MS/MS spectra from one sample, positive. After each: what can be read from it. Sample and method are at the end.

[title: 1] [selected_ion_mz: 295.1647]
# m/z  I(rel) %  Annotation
91.054  17  C7H7+
100.075  51  C5H10NO+
119.050  38  C8H7O+
120.046  12  C7H6NO+
134.060  14  C8H8NO+
135.032  11
136.075  100  C8H10NO+
150.055  11  C8H8NO2+
178.047  30
190.020  16
191.121  11  C11H15N2O+
205.993  23
208.026  17
224.001  11
226.037  19
232.010  15
258.071  12
295.169  17  C15H23N2O4+ precursor
//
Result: Likely formula C15H22N2O4 ([M+H]+, ion C15H23N2O4+). This scan alone may not settle the call. (p = 0.85). Retention 122 s.

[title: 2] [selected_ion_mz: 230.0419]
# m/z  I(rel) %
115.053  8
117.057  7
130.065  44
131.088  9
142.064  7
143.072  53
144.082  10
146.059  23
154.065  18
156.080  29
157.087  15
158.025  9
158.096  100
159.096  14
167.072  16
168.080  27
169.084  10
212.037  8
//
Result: Tentative composition C10H9NNaO4+. This ion alone may not settle the call. Much of the strong signal is not assigned to this ion. Retention 125 s.

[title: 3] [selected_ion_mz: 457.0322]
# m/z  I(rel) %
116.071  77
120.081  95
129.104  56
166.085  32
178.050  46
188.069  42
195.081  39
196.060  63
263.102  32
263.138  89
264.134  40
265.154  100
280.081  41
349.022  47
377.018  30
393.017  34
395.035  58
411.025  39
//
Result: Precursor loses CH2O2 to 411.025, CH2O2 + H2O to 393.017. Low-mass fragments fit 116.071 C5H10NO2+. Retention 126 s.

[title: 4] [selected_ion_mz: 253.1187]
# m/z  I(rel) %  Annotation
108.047  18
110.074  8
115.087  5  C5H11N2O+
120.081  11
121.064  5  C8H9O+
129.100  6
130.975  8
135.092  6  C8H11N2+
136.013  6
136.039  100  C7H6NO2+
136.068  7
152.067  17
166.098  16
178.049  81  C9H8NO3+
196.060  39  C9H10NO4+
210.069  5
218.043  9
241.127  16
//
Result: Likely formula C12H16N2O4 ([M+H]+, ion C12H17N2O4+). This scan alone may not settle the call. (p = 0.84). Retention 126 s.

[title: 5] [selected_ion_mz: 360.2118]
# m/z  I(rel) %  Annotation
102.055  18  C4H8NO2+
116.074  11
129.064  14  C5H9N2O2+
129.100  15
136.038  12  C7H6NO2+
146.025  13
148.042  12  C8H6NO2+
170.118  16  C9H16NO2+
178.049  16  C9H8NO3+
183.112  15  C9H15N2O2+
196.058  24  C4H10N3O6+
197.127  63  C10H17N2O2+
201.121  12
210.118  16
215.139  100  C10H19N2O3+
231.171  14  C11H23N2O3+
243.135  17  C11H19N2O4+
305.058  13
//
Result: Likely formula C16H29N3O6 ([M+H]+, ion C16H30N3O6+). This scan alone may not settle the call. (p = 0.76). Retention 127 s.

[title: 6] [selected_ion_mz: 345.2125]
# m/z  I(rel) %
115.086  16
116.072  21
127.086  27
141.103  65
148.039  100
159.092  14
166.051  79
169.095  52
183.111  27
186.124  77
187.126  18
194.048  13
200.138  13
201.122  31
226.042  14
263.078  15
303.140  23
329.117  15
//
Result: Low-mass fragments fit 116.072 C5H10NO2+, 115.086 C5H11N2O+. Retention 127 s.

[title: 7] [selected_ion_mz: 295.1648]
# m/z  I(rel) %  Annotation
91.054  10  C7H7+
100.075  24  C5H10NO+
107.047  7  C2H7N2O3+
108.045  5  C6H6NO+
119.049  17  C8H7O+
121.067  6
129.102  7  C6H13N2O+
135.031  5
136.042  5
136.076  100  C8H10NO+
137.079  11
178.048  5  C9H8NO3+
190.018  5
190.139  5
196.059  5
205.991  6
223.999  8
258.075  9
//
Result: Likely formula C15H22N2O4 ([M+H]+, ion C15H23N2O4+). (p = 0.88). Retention 128 s.

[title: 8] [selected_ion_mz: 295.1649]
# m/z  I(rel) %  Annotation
91.053  9  C7H7+
100.075  5  C5H10NO+
107.049  4  C7H7O+
109.064  5  C7H9O+
110.073  4
117.057  3
119.049  24  C8H7O+
122.065  4
129.104  4
135.030  4
136.075  100  C8H10NO+
137.079  11
160.039  4
178.050  4
190.016  5
196.062  4  C9H10NO4+
223.998  4
258.076  8
//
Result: [M+H]+ of C15H22N2O4; a weak lead is H-Tyr-Leu-OH, CC(C)CC(NC(=O)C(N)Cc1ccc(O)cc1)C(=O)O or something close to it. (p = 0.59). Retention 129 s.

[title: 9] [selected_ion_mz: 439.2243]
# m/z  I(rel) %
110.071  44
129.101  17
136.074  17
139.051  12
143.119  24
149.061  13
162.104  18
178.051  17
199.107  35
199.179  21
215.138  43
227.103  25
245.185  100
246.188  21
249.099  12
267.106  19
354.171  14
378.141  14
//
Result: No confident match or formula. Retention 131 s.

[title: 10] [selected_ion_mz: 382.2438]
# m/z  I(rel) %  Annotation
110.071  100  C5H8N3+
111.075  11
129.102  12  C6H13N2O+
136.076  20  C8H10NO+
164.071  11  C9H10NO2+
165.053  14
171.148  41
172.150  11
173.127  9
178.134  44  C10H16N3+
182.081  10
183.113  9  C9H15N2O2+
199.143  11
223.155  62  C11H19N4O+
251.149  38  C12H19N4O2+
269.090  12
269.154  10
382.245  11  C18H32N5O4+ precursor
//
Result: Tentative composition C18H32N5O4+. This scan alone may not settle the call. (p = 0.70). Retention 141 s.
Ranked candidates for C18H31N5O4 [M+H]+: 9% CC(C)CC(NC(=O)C(CC(C)C)NC(=O)C(N)Cc1cnc[nH]1)C(=O)O; 8% CCC(C)C(NC(=O)C(NC(=O)C(N)Cc1cnc[nH]1)C(C)CC)C(=O)O; 7% CC(C)CC(N)C(=O)NC(Cc1cnc[nH]1)C(=O)NC(CC(C)C)C(=O)O; 5% CCC(C)C(NC(=O)C(N)Cc1cnc[nH]1)C(=O)NC(CC(C)C)C(=O)O; 4% CCC(C)C(NC(=O)C(Cc1cnc[nH]1)NC(=O)C(N)CC(C)C)C(=O)O; 67% none of these

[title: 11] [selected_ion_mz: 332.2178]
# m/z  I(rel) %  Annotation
101.071  14  C4H9N2O+
110.071  6  C5H8N3+
110.095  5  C7H12N+
120.080  6
126.128  4  C8H16N+
128.107  18  C7H14NO+
129.103  8  C6H13N2O+
130.063  5
142.122  9  C8H16NO+
143.118  5  C7H15N2O+
155.118  5  C8H15N2O+
173.128  100  C8H17N2O2+
174.130  6
187.144  35  C9H19N2O2+
188.070  4
201.122  5  C9H17N2O3+
295.073  4
313.081  4
//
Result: Likely formula C15H29N3O5 ([M+H]+, ion C15H30N3O5+). (p = 0.94). Retention 145 s.
Ranked candidates for C15H29N3O5 [M+H]+: 19% Thr-Val-Ile, CCC(C)C(NC(=O)C(NC(=O)C(N)C(C)O)C(C)C)C(=O)O; 17% Thr-Val-Leu, CC(C)CC(NC(=O)C(NC(=O)C(N)C(C)O)C(C)C)C(=O)O; 64% none of these

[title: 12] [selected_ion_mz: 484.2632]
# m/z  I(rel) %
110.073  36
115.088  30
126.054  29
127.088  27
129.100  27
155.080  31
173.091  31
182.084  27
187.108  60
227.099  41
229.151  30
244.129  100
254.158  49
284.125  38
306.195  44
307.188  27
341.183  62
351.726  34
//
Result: Low-mass fragments fit 115.088 C5H11N2O+. Retention 149 s.

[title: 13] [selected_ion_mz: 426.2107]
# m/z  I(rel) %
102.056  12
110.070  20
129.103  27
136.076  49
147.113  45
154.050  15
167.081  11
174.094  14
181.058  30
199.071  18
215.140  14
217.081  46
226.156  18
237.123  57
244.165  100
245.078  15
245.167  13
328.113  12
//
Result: Low-mass fragments fit 102.056 C4H8NO2+. Retention 152 s.

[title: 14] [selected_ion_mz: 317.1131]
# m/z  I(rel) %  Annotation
91.054  14  C7H7+
110.073  12
112.087  9
116.070  9  C5H10NO2+
119.049  23  C8H7O+
120.081  6
136.076  100  C8H10NO+
137.080  9
150.092  9  C9H12NO+
180.100  9
185.103  5
198.113  7
216.120  6
235.048  7
239.149  21
240.151  6
279.039  13
297.054  10
//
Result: Likely formula C16H16N2O5 ([M+H]+, ion C16H17N2O5+). This scan alone may not settle the call. (p = 0.81). Retention 153 s.
Ranked candidates for C16H16N2O5 [M+H]+: 16% NC(Cc1ccc(O)cc1)C(=O)Nc1ccc(O)c(C(=O)O)c1 (in silico); 84% none of these

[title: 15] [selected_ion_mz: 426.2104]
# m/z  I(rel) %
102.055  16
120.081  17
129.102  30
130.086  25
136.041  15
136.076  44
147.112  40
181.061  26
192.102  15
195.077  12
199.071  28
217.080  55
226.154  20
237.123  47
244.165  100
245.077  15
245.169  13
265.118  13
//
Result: Low-mass fragments fit 147.112 C6H15N2O2+, 102.055 C4H8NO2+. Retention 154 s.

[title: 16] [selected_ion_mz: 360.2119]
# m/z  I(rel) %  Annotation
102.054  19  C4H8NO2+
110.071  22  C5H8N3+
116.071  10  C5H10NO2+
120.080  17
129.066  10  C5H9N2O2+
129.103  19  C6H13N2O+
136.078  12  C8H10NO+
141.064  10
144.078  10
148.039  27  C8H6NO2+
152.107  9  C9H14NO+
169.129  12
170.116  19  C9H16NO2+
197.128  66  C10H17N2O2+
215.138  100  C10H19N2O3+
216.141  22
225.122  11
231.168  11
//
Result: Likely formula C16H29N3O6 ([M+H]+, ion C16H30N3O6+). This scan alone may not settle the call. (p = 0.91). Retention 155 s.

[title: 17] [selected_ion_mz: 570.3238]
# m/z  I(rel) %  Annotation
129.065  10
155.081  9
157.099  10  C7H13N2O2+
183.115  8  C9H15N2O2+
212.104  8  C9H14N3O3+
215.139  100  C10H19N2O3+
216.142  20
229.129  14  C9H17N4O3+
240.133  8
245.111  11  C5H17N4O7+
254.150  8  C12H20N3O3+
257.124  34
258.123  8
285.154  9
311.170  11
328.199  16
356.192  11
570.325  8  C25H44N7O8+ precursor
//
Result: Likely formula C25H43N7O8 ([M+H]+, ion C25H44N7O8+). (p = 0.71). Retention 156 s.

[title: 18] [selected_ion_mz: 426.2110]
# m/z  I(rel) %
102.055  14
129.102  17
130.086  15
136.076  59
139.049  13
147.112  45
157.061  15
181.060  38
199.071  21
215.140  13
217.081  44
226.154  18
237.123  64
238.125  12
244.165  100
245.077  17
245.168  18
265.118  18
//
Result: Low-mass fragments fit 147.112 C6H15N2O2+, 102.055 C4H8NO2+. Candidate ion formulas, none certain: C16H32N3O10+ (score 0.14, explains 97%). Retention 158 s.

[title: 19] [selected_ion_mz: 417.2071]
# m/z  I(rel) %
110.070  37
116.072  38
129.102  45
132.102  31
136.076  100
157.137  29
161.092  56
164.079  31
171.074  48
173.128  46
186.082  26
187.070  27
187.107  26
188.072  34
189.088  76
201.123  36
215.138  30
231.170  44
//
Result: Low-mass fragments fit 116.072 C5H10NO2+. Retention 159 s.

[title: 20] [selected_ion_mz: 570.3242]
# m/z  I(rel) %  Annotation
129.102  5  C6H13N2O+
155.081  6  C7H11N2O2+
157.096  8
183.112  14
186.087  18  C7H12N3O3+
215.139  100  C10H19N2O3+
216.142  21
228.134  8  C10H18N3O3+
229.129  19  C9H17N4O3+
230.113  7
254.149  9
257.124  30
285.153  11
311.173  9
328.198  22
356.191  18
357.196  5
570.322  8  C25H44N7O8+ precursor
//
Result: Likely formula C25H43N7O8 ([M+H]+, ion C25H44N7O8+). (p = 0.73). Retention 160 s.

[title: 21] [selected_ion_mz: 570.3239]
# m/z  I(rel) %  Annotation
129.101  5
155.082  4  C7H11N2O2+
157.097  7  C7H13N2O2+
183.113  14  C9H15N2O2+
186.087  20
215.139  100  C10H19N2O3+
216.143  11
229.130  16  C9H17N4O3+
230.118  4
230.128  5
254.150  8  C12H20N3O3+
257.124  20
257.157  7
285.155  7
286.172  5  C8H24N5O6+
311.169  7
328.197  12
356.194  15
//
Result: Likely formula C25H43N7O8 ([M+H]+, ion C25H44N7O8+). (p = 0.73). Retention 161 s.

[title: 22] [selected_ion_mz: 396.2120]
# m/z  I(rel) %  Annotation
101.071  6  C4H9N2O+
120.080  5
123.044  3
129.101  6  C6H13N2O+
136.075  9  C8H10NO+
142.122  13  C8H16NO+
143.118  9  C7H15N2O+
165.055  10  C9H9O3+
166.057  3
169.131  3
182.081  8  C9H12NO3+
187.144  100  C9H19N2O2+
188.146  12
215.139  8  C10H19N2O3+
231.075  3
237.129  2
267.096  2
295.168  2
//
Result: Likely formula C19H29N3O6 ([M+H]+, ion C19H30N3O6+). (p = 0.96). Retention 164 s.
Ranked candidates for C19H29N3O6 [M+H]+: 8% Thr-Ile-Tyr, CCC(C)C(NC(=O)C(N)C(C)O)C(=O)NC(Cc1ccc(O)cc1)C(=O)O; 7% Thr-Leu-Tyr, CC(C)CC(NC(=O)C(N)C(C)O)C(=O)NC(Cc1ccc(O)cc1)C(=O)O; 85% none of these

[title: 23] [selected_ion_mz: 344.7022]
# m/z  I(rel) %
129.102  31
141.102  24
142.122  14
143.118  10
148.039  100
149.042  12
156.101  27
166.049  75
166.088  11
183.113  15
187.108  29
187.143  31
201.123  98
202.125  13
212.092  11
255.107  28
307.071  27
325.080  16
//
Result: No annotation. Retention 164 s.

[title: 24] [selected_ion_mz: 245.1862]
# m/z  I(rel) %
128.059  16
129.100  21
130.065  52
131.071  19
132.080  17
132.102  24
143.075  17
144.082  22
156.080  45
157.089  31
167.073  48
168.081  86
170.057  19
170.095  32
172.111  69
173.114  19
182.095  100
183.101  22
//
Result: Tentative composition C12H25N2O3+. Much of the strong signal is not assigned to this ion. Retention 168 s.

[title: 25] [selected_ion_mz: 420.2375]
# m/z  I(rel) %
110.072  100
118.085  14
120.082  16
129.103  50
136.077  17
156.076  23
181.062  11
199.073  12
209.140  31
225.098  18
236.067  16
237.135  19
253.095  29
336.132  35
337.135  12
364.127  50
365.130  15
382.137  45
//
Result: Low-mass fragments fit 118.085 C5H12NO2+. Retention 171 s.

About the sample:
The study covers: Homo sapiens, Rattus norvegicus
Mass spectrometer: maXis
Preparation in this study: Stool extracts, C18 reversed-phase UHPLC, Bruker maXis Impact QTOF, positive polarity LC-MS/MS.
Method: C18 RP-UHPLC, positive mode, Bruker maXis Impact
Material: stool
Data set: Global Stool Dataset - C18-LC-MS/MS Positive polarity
Keywords: Stool
